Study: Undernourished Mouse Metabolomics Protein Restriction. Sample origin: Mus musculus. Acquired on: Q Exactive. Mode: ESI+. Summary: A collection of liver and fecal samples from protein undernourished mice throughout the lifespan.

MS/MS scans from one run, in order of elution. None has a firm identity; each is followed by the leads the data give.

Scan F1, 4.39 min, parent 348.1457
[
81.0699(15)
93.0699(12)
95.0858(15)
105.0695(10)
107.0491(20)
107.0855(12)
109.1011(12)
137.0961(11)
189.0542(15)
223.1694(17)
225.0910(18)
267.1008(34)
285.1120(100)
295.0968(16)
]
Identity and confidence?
Tentative composition C18H22NO6+. This scan alone may not settle the call. Confidence 0.59.
Assigned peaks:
- 81.0699: C6H9+
- 93.0699: C7H9+
- 95.0858: C7H11+
- 105.0695: C8H9+
- 107.0491: C7H7O+
- 107.0855: C8H11+
- 109.1011: C8H13+
- 137.0961: C9H13O+
- 189.0542: C11H9O3+
- 225.0910: C15H13O2+
- 267.1008: C17H15O3+ loss of CH7NO3
- 285.1120: C17H17O4+ loss of CH5NO2
- 295.0968: C18H15O4+ loss of 2 H2O + NH3

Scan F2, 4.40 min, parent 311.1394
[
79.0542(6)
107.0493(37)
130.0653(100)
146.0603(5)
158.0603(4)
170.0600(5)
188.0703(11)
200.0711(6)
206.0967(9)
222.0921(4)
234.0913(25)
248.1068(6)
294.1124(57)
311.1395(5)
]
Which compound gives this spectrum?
[M+H]+ of C18H18N2O3; a weak lead is O=C(O)C(Cc1c[nH]c2ccccc12)NCc1ccc(O)cc1 or something close to it. Confidence 0.52.
Possible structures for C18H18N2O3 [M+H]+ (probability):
- O=C(O)C(Cc1c[nH]c2ccccc12)NCc1ccc(O)cc1, p=0.31
- none of these, p=0.69
Assigned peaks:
- 79.0542: C6H7+
- 107.0493: C7H7O+
- 130.0653: C9H8N+
- 146.0603: C9H8NO+
- 170.0600: C11H8NO+
- 188.0703: C11H10NO2+
- 200.0711: C12H10NO2+
- 206.0967: C15H12N+
- 222.0921: C15H12NO+ loss of C3H7NO2
- 234.0913: C16H12NO+ loss of C2H7NO2
- 248.1068: C17H14NO+ loss of CH5NO2
- 294.1124: C18H16NO3+ loss of NH3
- 311.1395: C18H19N2O3+ precursor

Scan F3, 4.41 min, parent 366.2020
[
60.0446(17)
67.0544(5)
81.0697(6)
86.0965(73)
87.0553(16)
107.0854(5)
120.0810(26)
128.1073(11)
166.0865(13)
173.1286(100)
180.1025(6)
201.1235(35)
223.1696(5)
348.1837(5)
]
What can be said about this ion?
[M+H]+ of C18H27N3O5; a weak lead is Ser-Leu-Phe, CC(C)CC(NC(=O)C(N)CO)C(=O)NC(Cc1ccccc1)C(=O)O or something close to it. Class: Polypeptides. Confidence 0.53.
Possible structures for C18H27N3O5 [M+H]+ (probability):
- Ser-Leu-Phe, CC(C)CC(NC(=O)C(N)CO)C(=O)NC(Cc1ccccc1)C(=O)O, p=0.26
- Ser-Ile-Phe, CCC(C)C(NC(=O)C(N)CO)C(=O)NC(Cc1ccccc1)C(=O)O, p=0.07
- none of these, p=0.67
Assigned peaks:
- 60.0446: C2H6NO+
- 67.0544: C5H7+
- 81.0697: C6H9+
- 86.0965: C5H12N+
- 87.0553: C3H7N2O+
- 107.0854: C8H11+
- 120.0810: C8H10N+
- 128.1073: C7H14NO+
- 166.0865: C9H12NO2+
- 173.1286: C8H17N2O2+
- 180.1025: C10H14NO2+
- 201.1235: C9H17N2O3+
- 223.1696: C14H23O2+

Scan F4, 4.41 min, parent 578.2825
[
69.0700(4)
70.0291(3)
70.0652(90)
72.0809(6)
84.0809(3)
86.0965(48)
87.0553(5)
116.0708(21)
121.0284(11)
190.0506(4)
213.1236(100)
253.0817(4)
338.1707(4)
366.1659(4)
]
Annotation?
Tentative composition C27H40N5O9+. Confidence 0.66.
Assigned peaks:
- 70.0652: C4H8N+
- 72.0809: C4H10N+
- 86.0965: C5H12N+
- 87.0553: C3H7N2O+
- 116.0708: C5H10NO2+
- 121.0284: C7H5O2+
- 213.1236: C10H17N2O3+
- 253.0817: C11H13N2O5+
- 338.1707: C16H24N3O5+
- 366.1659: C17H24N3O6+

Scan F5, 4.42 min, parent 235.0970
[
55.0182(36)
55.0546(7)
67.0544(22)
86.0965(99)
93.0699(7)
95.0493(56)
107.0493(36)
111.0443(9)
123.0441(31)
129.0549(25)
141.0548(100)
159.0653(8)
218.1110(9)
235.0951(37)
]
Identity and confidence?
By mass alone: 141.0548 C7H9O3+, 129.0549 C6H9O3+, 123.0441 C7H7O2+, 111.0443 C6H7O2+, 107.0493 C7H7O+, 95.0493 C6H7O+, 93.0699 C7H9+, 86.0965 C5H12N+, 67.0544 C5H7+, 55.0546 C4H7+, 55.0182 C3H3O+. Commonly read as 86.0965 (leucine or isoleucine immonium), though other structures fit.

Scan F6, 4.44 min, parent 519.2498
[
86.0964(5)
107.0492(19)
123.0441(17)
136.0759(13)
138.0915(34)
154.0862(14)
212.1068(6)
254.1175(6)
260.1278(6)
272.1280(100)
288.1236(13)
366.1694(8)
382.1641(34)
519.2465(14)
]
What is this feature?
Tentative composition C30H35N2O6+. Confidence 0.66.
Assigned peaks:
- 86.0964: C5H12N+
- 107.0492: C7H7O+
- 123.0441: C7H7O2+
- 136.0759: C8H10NO+
- 138.0915: C8H12NO+
- 154.0862: C8H12NO2+
- 212.1068: C14H14NO+
- 254.1175: C16H16NO2+
- 260.1278: C15H18NO3+
- 272.1280: C16H18NO3+
- 288.1236: C16H18NO4+
- 366.1694: C22H24NO4+
- 382.1641: C22H24NO5+
- 519.2465: C30H35N2O6+ precursor

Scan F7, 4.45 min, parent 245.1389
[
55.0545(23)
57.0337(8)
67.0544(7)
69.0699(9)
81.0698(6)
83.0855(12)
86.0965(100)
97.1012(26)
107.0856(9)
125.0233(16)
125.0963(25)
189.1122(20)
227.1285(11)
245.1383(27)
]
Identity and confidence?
Neutral losses: H2O to 227.1285, C6H10O5 to 83.0855. By mass alone: 125.0963 C8H13O+, 107.0856 C8H11+, 97.1012 C7H13+, 86.0965 C5H12N+, 83.0855 C6H11+, 81.0698 C6H9+, 69.0699 C5H9+, 67.0544 C5H7+, 57.0337 C3H5O+, 55.0545 C4H7+. Commonly read as 86.0965 (leucine or isoleucine immonium), though other structures fit.

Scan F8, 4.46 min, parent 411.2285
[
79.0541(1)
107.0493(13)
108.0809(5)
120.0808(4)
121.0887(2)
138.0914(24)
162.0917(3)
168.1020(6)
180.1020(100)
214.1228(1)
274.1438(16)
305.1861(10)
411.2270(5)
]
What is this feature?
Likely formula C24H30N2O4 ([M+H]+, ion C24H31N2O4+). Confidence 0.89.
Assigned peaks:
- 107.0493: C7H7O+
- 108.0809: C7H10N+
- 120.0808: C8H10N+
- 138.0914: C8H12NO+
- 168.1020: C9H14NO2+
- 180.1020: C10H14NO2+
- 274.1438: C16H20NO3+
- 305.1861: C17H25N2O3+
- 411.2270: C24H31N2O4+ precursor
